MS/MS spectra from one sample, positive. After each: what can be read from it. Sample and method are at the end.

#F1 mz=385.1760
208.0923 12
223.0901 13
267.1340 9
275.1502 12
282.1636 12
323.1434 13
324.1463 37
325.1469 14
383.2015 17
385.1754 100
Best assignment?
Tentative composition C21H25N2O5+. Eluted at 139 s.

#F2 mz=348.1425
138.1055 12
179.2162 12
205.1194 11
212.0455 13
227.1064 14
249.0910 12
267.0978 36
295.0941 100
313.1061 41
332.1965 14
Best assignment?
Tentative composition C18H22NO6+. A better scan would help confirm this. (p = 0.56). Eluted at 193 s.
Peaks:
  212.0455: C13H8O3+•
  227.1064: C15H15O2+
  249.0910: C17H13O2+ (CH9NO4 lost)
  295.0941: C18H15O4+ (2 H2O + NH3 lost)
  313.1061: C18H17O5+ (H2O + NH3 lost)

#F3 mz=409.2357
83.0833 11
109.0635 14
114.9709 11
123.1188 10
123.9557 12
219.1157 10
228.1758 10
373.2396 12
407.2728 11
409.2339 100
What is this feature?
The ion is C24H34NaO4+. This ion alone may not settle the call. Eluted at 282 s.

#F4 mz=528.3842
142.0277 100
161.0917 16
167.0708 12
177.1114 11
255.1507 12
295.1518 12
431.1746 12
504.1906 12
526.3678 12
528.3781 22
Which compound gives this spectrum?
Small ions: 167.0708 C9H11O3+, 161.0917 C6H13N2O3+. Eluted at 313 s.

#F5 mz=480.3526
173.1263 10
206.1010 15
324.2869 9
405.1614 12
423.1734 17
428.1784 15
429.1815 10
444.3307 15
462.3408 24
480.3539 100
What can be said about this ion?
Tentative composition C24H50NO8+. Eluted at 317 s.

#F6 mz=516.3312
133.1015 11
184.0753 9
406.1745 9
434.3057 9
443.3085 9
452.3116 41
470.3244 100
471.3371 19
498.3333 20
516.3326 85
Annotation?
Tentative composition C30H46NO6+. (p = 0.84). Eluted at 321 s.
Peaks:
  133.1015: C10H13+
  184.0753: C12H10NO+
  434.3057: C29H40NO2+ (CH6O4 lost)
  452.3116: C26H44O6+•
  470.3244: C29H44NO4+ (CH2O2 lost)
  516.3326: C30H46NO6+ precursor

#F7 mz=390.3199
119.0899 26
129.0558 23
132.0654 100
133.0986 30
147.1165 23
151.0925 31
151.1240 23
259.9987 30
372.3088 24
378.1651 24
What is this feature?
Mass differences fit H2O to 372.3088. Small ions: 147.1165 C11H15+, 132.0654 C5H10NO3+. Eluted at 330 s.

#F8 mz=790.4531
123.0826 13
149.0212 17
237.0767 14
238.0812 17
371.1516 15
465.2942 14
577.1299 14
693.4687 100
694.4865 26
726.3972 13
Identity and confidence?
Not annotated. Eluted at 338 s.

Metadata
Organism: Homo sapiens
MS platform: maXis
Study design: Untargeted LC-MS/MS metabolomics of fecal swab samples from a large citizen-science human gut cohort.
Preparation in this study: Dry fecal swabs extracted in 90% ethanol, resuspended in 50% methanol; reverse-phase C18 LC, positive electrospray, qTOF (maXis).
Sample: material: feces; extract: 90% ethanol, resuspended in 50% methanol
Title: AmericanGut3K dataset
Keywords: Fecal
Accession: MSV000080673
